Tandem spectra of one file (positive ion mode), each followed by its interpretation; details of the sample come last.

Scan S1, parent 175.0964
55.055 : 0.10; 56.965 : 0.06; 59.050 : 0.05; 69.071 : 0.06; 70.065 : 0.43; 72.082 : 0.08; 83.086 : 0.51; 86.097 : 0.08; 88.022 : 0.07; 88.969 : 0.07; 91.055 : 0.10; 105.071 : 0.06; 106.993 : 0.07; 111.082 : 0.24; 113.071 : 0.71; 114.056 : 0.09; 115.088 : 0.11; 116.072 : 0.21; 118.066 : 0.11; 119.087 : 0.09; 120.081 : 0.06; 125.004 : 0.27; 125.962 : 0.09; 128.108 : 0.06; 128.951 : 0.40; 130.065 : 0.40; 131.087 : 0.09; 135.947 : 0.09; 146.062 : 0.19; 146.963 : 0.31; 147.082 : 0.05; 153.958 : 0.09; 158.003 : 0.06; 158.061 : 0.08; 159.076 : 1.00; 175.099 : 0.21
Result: Fragments with one fitting formula: 130.065 C9H8N+, 116.072 C5H10NO2+, 115.088 C5H11N2O+, 114.056 C5H8NO2+, 113.071 C5H9N2O+, 111.082 C7H11O+, 83.086 C6H11+, 72.082 C4H10N+, 70.065 C4H8N+, 69.071 C5H9+, 59.050 C3H7O+, 55.055 C4H7+. Formula: undetermined. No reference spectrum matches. RT = 2.4 min

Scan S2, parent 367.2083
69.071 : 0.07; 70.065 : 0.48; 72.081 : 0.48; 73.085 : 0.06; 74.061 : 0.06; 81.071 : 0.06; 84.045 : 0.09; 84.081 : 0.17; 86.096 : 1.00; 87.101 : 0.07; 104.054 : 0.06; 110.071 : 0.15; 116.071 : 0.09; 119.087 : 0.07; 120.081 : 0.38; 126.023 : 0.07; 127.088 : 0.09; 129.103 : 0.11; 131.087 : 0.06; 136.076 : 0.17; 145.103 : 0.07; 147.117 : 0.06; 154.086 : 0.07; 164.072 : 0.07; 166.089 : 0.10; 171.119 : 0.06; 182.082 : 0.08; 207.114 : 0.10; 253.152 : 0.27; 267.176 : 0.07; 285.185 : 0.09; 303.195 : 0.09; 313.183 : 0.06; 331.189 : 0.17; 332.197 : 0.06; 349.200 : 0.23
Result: Precursor loses 2 H2O to 331.189. Fragments with one fitting formula: 147.117 C11H15+, 120.081 C8H10N+, 119.087 C9H11+, 116.071 C5H10NO2+, 86.096 C5H12N+, 84.081 C5H10N+, 84.045 C4H6NO+, 81.071 C6H9+, 74.061 C3H8NO+, 72.081 C4H10N+, 70.065 C4H8N+, 69.071 C5H9+. Formula: undetermined. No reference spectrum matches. RT = 2.4 min

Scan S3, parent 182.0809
67.055 : 0.07 <C5H7+>; 91.054 : 0.10 <C7H7+ loss of C2H5NO3>; 93.070 : 0.10 <C7H9+ loss of C2H3NO3>; 95.049 : 0.09 <C6H7O+ loss of C3H5NO2>; 95.086 : 0.12 <C7H11+ loss of C2HNO3>; 109.101 : 0.08; 113.964 : 0.35; 119.086 : 0.14; 121.101 : 0.06; 123.044 : 0.13 <C7H7O2+ loss of C2H5NO>; 125.098 : 0.04; 131.974 : 0.18; 136.076 : 1.00 <C8H10NO+ loss of CH2O2>; 137.080 : 0.12; 137.096 : 0.08; 141.959 : 0.05; 159.969 : 0.08; 164.070 : 0.99 <C9H10NO2+ loss of H2O>; 165.076 : 0.13
Result: Likely formula C9H11NO3 ([M+H]+, ion C9H12NO3+). Confidence 0.89. RT = 2.4 min

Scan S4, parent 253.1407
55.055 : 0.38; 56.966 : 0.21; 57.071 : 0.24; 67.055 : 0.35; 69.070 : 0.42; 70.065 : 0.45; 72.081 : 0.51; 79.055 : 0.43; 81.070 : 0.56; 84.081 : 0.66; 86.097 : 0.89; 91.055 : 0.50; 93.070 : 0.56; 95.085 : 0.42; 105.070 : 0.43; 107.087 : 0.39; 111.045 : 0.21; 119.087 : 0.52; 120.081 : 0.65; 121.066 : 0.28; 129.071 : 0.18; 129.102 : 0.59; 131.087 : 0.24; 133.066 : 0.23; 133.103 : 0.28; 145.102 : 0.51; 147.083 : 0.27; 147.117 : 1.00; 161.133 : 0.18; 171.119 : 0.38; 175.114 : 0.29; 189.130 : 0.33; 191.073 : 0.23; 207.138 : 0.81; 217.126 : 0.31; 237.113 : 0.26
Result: Fragments with one fitting formula: 120.081 C8H10N+, 95.085 C7H11+, 86.097 C5H12N+, 84.081 C5H10N+, 81.070 C6H9+, 72.081 C4H10N+, 70.065 C4H8N+, 69.070 C5H9+, 67.055 C5H7+, 57.071 C4H9+, 55.055 C4H7+. Formula: undetermined. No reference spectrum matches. RT = 2.4 min

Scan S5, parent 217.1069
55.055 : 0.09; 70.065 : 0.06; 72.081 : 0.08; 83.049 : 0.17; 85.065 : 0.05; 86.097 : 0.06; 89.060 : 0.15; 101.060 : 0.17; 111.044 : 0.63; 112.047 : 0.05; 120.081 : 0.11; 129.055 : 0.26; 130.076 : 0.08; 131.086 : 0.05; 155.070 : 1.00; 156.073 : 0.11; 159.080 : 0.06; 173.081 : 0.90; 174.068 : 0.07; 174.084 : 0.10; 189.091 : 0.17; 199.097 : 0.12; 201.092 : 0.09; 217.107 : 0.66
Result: Precursor loses H2O to 199.097. Candidate ion formulas, none certain: C10H17O5+ (score 0.81, explains 61%). If right, neutral C10H16O5, [M+H]+. Under C10H17O5+: fragments: 199.097 C10H15O4+, 173.081 C8H13O4+, 155.070 C8H11O3+, 129.055 C6H9O3+, 111.044 C6H7O2+, 101.060 C5H9O2+, 89.060 C4H9O2+, 85.065 C5H9O+, 83.049 C5H7O+, 55.055 C4H7+. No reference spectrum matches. RT = 2.4 min

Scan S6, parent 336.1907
69.070 : 0.05 <C5H9+>; 70.065 : 0.08 <C4H8N+>; 72.081 : 0.05 <C4H10N+>; 86.096 : 1.00 <C5H12N+>; 87.100 : 0.06; 120.081 : 0.28 <C8H10N+>; 143.118 : 0.04 <C7H15N2O+>; 166.086 : 0.17 <C9H12NO2+>; 171.113 : 0.11 <C8H15N2O2+>; 177.102 : 0.18 <C10H13N2O+>; 223.108 : 0.13 <C11H15N2O3+>
Result: Tentatively Ile-Gly-Phe, CCC(C)C(N)C(=O)NCC(=O)NC(Cc1ccccc1)C(=O)O or a related isomer (C17H25N3O4, [M+H]+). Likely class: Polypeptides. Confidence 0.61. RT = 2.4 min.
Chance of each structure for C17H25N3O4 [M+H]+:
Ile-Gly-Phe, CCC(C)C(N)C(=O)NCC(=O)NC(Cc1ccccc1)C(=O)O: 61%
Leu-Gly-Phe, CC(C)CC(N)C(=O)NCC(=O)NC(Cc1ccccc1)C(=O)O: 15%
something else: 24%

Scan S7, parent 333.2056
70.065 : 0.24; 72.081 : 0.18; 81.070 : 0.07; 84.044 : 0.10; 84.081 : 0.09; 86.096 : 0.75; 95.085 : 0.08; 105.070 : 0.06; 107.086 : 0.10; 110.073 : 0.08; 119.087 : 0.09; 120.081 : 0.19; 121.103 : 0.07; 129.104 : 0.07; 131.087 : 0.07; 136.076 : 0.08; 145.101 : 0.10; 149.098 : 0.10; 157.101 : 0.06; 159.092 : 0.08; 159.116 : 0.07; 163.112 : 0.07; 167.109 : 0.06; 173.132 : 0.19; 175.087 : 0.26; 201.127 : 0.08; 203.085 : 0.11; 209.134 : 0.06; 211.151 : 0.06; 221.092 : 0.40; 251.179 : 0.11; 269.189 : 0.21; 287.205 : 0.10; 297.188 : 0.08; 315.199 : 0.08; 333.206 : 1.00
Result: Precursor loses CH2O2 + H2O to 269.189. Fragments with one fitting formula: 157.101 C12H13+, 145.101 C11H13+, 120.081 C8H10N+, 107.086 C8H11+, 105.070 C8H9+, 95.085 C7H11+, 86.096 C5H12N+, 84.081 C5H10N+, 84.044 C4H6NO+, 81.070 C6H9+, 72.081 C4H10N+, 70.065 C4H8N+. Formula: undetermined. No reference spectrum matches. RT = 2.4 min

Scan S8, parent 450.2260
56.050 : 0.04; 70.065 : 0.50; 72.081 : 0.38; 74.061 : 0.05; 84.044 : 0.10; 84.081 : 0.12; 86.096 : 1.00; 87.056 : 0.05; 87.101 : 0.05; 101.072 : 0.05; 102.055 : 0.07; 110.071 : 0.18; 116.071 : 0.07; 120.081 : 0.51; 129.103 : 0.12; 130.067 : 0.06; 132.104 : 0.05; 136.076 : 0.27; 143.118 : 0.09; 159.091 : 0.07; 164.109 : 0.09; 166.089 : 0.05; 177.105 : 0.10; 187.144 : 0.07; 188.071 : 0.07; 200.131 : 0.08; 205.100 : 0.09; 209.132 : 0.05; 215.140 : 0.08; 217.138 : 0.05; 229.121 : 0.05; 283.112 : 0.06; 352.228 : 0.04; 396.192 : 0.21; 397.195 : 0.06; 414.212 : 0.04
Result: Fragments with one fitting formula: 159.091 C10H11N2+, 120.081 C8H10N+, 116.071 C5H10NO2+, 102.055 C4H8NO2+, 86.096 C5H12N+, 84.081 C5H10N+, 84.044 C4H6NO+, 72.081 C4H10N+, 70.065 C4H8N+. Formula: undetermined. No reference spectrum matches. RT = 2.4 min

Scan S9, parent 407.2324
70.065 : 0.16 <C4H8N+>; 72.081 : 0.13 <C4H10N+>; 84.045 : 0.05 <C4H6NO+>; 84.081 : 0.05 <C5H10N+>; 86.096 : 1.00 <C5H12N+>; 87.100 : 0.05; 116.071 : 0.05 <C5H10NO2+>; 120.081 : 0.18 <C8H10N+>; 129.102 : 0.05 <C6H13N2O+>; 131.118 : 0.10 <C6H15N2O+>; 166.086 : 0.08 <C9H12NO2+>; 199.181 : 0.09 <C11H23N2O+>; 225.124 : 0.05 <C11H17N2O3+>; 242.150 : 0.10 <C11H20N3O3+>; 276.134 : 0.05 <C14H18N3O3+>
Result: Tentatively Leu-Gln-Phe, CC(C)CC(N)C(=O)NC(CCC(N)=O)C(=O)NC(Cc1ccccc1)C(=O)O or a related isomer (C20H30N4O5, [M+H]+). Confidence 0.52. RT = 2.4 min.
Chance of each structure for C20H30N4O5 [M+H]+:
Ile-Gln-Phe, CCC(C)C(N)C(=O)NC(CCC(N)=O)C(=O)NC(Cc1ccccc1)C(=O)O: 30%
Leu-Gln-Phe, CC(C)CC(N)C(=O)NC(CCC(N)=O)C(=O)NC(Cc1ccccc1)C(=O)O: 11%
something else: 59%

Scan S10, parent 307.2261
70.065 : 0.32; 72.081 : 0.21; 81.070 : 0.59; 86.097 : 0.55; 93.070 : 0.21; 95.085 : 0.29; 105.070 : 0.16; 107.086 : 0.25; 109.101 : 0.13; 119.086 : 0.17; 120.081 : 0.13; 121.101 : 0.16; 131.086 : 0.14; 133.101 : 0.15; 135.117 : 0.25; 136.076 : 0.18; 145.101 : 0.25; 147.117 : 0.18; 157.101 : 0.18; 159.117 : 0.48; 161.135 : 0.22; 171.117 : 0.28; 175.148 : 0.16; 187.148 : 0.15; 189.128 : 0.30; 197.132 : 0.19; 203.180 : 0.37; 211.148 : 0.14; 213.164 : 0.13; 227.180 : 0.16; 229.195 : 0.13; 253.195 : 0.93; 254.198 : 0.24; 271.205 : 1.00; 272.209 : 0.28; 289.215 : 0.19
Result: Precursor loses H2O to 289.215, 2 H2O to 271.205, 3 H2O to 253.195. Fragments with one fitting formula: 159.117 C12H15+, 147.117 C11H15+, 145.101 C11H13+, 135.117 C10H15+, 133.101 C10H13+, 131.086 C10H11+, 121.101 C9H13+, 119.086 C9H11+, 109.101 C8H13+, 107.086 C8H11+, 105.070 C8H9+, 95.085 C7H11+, 93.070 C7H9+, 86.097 C5H12N+, 81.070 C6H9+, 72.081 C4H10N+, 70.065 C4H8N+. Formula: undetermined. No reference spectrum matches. RT = 2.4 min

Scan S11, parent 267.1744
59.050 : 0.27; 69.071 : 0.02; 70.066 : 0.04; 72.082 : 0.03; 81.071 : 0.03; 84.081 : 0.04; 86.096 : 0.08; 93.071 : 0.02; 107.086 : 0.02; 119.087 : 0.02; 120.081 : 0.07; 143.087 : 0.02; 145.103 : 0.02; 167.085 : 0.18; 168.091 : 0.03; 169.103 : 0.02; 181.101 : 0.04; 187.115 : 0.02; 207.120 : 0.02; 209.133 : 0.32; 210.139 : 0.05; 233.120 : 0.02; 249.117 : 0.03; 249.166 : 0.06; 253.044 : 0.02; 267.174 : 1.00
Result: Precursor loses H2O to 249.166. Fragments with one fitting formula: 119.087 C9H11+, 107.086 C8H11+, 93.071 C7H9+, 86.096 C5H12N+, 81.071 C6H9+, 72.082 C4H10N+, 69.071 C5H9+, 59.050 C3H7O+. Formula: undetermined. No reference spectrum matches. RT = 2.4 min

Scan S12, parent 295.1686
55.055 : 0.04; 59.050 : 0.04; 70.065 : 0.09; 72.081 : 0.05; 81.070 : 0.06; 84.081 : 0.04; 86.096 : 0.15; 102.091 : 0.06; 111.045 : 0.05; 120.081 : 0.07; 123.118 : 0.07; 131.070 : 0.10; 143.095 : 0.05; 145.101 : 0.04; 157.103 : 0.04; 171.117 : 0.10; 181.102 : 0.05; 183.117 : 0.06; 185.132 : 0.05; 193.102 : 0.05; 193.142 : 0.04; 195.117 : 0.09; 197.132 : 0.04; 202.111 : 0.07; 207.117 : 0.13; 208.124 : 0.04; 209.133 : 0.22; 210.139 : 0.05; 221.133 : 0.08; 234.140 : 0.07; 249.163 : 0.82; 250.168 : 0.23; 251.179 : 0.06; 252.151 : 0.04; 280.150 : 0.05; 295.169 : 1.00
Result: Precursor loses CH2O2 to 249.163. Fragments with one fitting formula: 171.117 C13H15+, 120.081 C8H10N+, 86.096 C5H12N+, 81.070 C6H9+, 72.081 C4H10N+, 70.065 C4H8N+, 59.050 C3H7O+, 55.055 C4H7+. Formula: undetermined. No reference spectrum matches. RT = 2.5 min

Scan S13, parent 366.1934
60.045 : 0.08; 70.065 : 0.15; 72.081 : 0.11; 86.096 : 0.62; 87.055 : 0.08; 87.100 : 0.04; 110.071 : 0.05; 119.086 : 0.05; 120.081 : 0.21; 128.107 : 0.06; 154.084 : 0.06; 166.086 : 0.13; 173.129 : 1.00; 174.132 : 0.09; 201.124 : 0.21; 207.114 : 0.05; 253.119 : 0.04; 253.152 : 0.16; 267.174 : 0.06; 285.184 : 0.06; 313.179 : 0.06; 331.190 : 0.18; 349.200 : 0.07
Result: Fragments with one fitting formula: 120.081 C8H10N+, 87.055 C3H7N2O+, 86.096 C5H12N+, 72.081 C4H10N+, 70.065 C4H8N+, 60.045 C2H6NO+. Candidate ion formulas, none certain: C20H24N5O2+ (score 0.12, explains 87%). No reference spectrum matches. RT = 2.5 min

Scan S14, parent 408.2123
70.065 : 0.11 <C4H8N+>; 72.081 : 0.13 <C4H10N+>; 84.044 : 0.06 <C4H6NO+>; 86.096 : 1.00 <C5H12N+>; 87.100 : 0.06; 102.055 : 0.08 <C4H8NO2+>; 120.081 : 0.17 <C8H10N+>; 132.102 : 0.04 <C6H14NO2+>; 166.086 : 0.13 <C9H12NO2+>; 215.139 : 0.28 <C10H19N2O3+>; 231.113 : 0.07 <C13H15N2O2+>; 243.133 : 0.20 <C11H19N2O4+>; 277.118 : 0.10 <C14H17N2O4+>
Result: Tentatively Ile-Glu-Phe, CCC(C)C(N)C(=O)NC(CCC(=O)O)C(=O)NC(Cc1ccccc1)C(=O)O or a related isomer (C20H29N3O6, [M+H]+). Confidence 0.52. RT = 2.5 min.
Chance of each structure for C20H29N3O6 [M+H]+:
Ile-Glu-Phe, CCC(C)C(N)C(=O)NC(CCC(=O)O)C(=O)NC(Cc1ccccc1)C(=O)O: 34%
Leu-Glu-Phe, CC(C)CC(N)C(=O)NC(CCC(=O)O)C(=O)NC(Cc1ccccc1)C(=O)O: 9%
Glu-Ile-Phe, CCC(C)C(NC(=O)C(N)CCC(=O)O)C(=O)NC(Cc1ccccc1)C(=O)O: 4%
something else: 53%

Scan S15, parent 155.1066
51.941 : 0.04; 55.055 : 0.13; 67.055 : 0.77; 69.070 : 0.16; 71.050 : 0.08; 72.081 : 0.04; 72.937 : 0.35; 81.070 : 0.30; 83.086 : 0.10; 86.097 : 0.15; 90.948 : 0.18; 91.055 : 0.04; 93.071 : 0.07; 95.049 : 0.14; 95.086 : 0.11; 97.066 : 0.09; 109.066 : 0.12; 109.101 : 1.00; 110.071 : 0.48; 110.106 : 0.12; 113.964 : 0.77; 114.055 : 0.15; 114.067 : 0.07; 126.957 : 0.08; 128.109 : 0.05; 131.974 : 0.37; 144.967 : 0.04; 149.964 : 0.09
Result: Precursor loses CH2O2 to 109.101, C2H4O2 to 95.086. Fragments with one fitting formula: 109.101 C8H13+, 109.066 C7H9O+, 97.066 C6H9O+, 95.086 C7H11+, 93.071 C7H9+, 86.097 C5H12N+, 83.086 C6H11+, 81.070 C6H9+, 71.050 C4H7O+, 69.070 C5H9+, 67.055 C5H7+, 55.055 C4H7+. Formula: undetermined. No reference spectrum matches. RT = 2.5 min

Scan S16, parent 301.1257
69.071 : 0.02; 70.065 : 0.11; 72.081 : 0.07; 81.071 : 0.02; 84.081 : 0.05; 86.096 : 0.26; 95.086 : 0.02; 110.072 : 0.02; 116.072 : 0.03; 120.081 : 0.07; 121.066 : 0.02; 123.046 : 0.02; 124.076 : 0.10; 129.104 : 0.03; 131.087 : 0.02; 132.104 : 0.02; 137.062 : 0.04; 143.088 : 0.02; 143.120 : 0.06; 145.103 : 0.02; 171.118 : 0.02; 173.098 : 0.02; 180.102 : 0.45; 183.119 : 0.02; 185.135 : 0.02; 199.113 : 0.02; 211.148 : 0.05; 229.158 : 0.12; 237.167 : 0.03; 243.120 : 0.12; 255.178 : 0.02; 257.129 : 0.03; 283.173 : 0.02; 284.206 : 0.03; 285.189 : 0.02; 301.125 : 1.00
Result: Fragments with one fitting formula: 171.118 C13H15+, 120.081 C8H10N+, 86.096 C5H12N+, 84.081 C5H10N+, 72.081 C4H10N+, 70.065 C4H8N+. Formula: undetermined. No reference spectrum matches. RT = 2.5 min

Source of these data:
Sample origin: Mus musculus
Instrument: Q-Exactive
Preparation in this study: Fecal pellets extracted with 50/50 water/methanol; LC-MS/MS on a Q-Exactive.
Treatment: intermittent hypoxia (IHH)
Cage: 2
Extract: 50/50 water/methanol
Dose: 8 weeks
Material: feces
Genotype: LDLR knockout
Setting: In chamber
Time: collection 14
Medium: high-fat diet
Latitude and longitude as deposited: 32.84 N, 117.26 W
Title: Mouse Fecal Metabolites
Tags: Mouse, Fecal, Feces
